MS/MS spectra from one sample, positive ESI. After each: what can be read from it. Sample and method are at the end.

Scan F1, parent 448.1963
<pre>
- 90.0915: 30
- 141.0184: 25
- 266.1237: 39
- 270.0667: 25
- 272.1297: 29
- 272.1650: 999 C17H22NO2+ (C6H8O6 lost)
- 448.1976: 428 C23H30NO8+ (precursor)
</pre>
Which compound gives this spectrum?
Ion C23H30NO8+, likely [M+H]+ of C23H29NO8; structure open. Energy setting: 20.
Candidates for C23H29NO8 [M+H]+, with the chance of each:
- CNCCC(Oc1ccc(OC2OC(C(=O)O)C(O)C(O)C2O)cc1C)c1ccccc1 0.26
- CN1CCC23CCCCC2C1C(=O)c1ccc(OC2OC(C(=O)O)C(O)C(O)C2O)cc13 0.04
- something else 0.70

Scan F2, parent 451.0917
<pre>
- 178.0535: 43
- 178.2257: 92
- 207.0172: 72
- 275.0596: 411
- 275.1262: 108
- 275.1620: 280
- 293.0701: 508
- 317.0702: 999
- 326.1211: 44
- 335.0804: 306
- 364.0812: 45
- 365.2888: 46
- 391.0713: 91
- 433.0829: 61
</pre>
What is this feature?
Formula candidates: C18H19N4O8S+ 0.10. Mass differences fit C6H8O6 to 275.0596. Energy setting: 20.

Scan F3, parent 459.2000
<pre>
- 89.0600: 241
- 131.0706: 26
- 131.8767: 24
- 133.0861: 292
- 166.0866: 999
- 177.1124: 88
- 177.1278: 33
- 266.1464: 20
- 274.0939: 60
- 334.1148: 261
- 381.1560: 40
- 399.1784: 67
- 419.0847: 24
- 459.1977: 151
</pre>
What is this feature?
By mass alone: 166.0866 C9H12NO2+, 133.0861 C6H13O3+, 89.0600 C4H9O2+. Possible markers: 133.0861 (polyethylene glycol unit), 89.0600 (polyethylene glycol unit). Energy setting: 20.

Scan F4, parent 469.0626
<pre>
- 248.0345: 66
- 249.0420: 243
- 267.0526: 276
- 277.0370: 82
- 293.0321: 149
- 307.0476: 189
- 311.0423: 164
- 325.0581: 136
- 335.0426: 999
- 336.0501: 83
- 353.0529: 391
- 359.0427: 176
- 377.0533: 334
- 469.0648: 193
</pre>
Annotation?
Formula candidates: C20H13N4O10+ 0.19. Energy setting: 20.

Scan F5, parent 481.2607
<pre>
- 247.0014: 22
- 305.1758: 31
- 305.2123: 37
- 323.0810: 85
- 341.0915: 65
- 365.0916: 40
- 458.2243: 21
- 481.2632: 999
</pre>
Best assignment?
Ion formula probably C20H42NaO11+. Another ion of the same compound would help confirm this. Energy setting: 20.

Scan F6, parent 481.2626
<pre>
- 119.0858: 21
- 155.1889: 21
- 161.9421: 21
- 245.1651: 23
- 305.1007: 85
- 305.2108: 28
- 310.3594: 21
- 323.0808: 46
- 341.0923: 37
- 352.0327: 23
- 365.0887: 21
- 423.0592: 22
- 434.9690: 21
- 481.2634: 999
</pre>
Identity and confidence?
Ion formula probably C20H42NaO11+. Another ion of the same compound would help confirm this. Energy setting: 20.

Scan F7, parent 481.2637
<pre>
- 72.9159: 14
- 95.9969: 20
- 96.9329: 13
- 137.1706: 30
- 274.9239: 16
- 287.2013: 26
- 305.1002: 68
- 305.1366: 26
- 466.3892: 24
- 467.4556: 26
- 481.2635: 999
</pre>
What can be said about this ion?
Ion formula probably C20H42NaO11+. Another ion of the same compound would help confirm this. Energy setting: 20.

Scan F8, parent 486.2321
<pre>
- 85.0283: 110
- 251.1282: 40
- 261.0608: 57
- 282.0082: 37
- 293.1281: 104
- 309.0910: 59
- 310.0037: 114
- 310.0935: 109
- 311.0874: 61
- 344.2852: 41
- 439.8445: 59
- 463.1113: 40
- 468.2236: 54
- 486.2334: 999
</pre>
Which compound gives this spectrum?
Ion formula probably C23H36NO10+. This scan alone may not settle the call. Energy setting: 20.

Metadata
Study organism: Homo sapiens
Study: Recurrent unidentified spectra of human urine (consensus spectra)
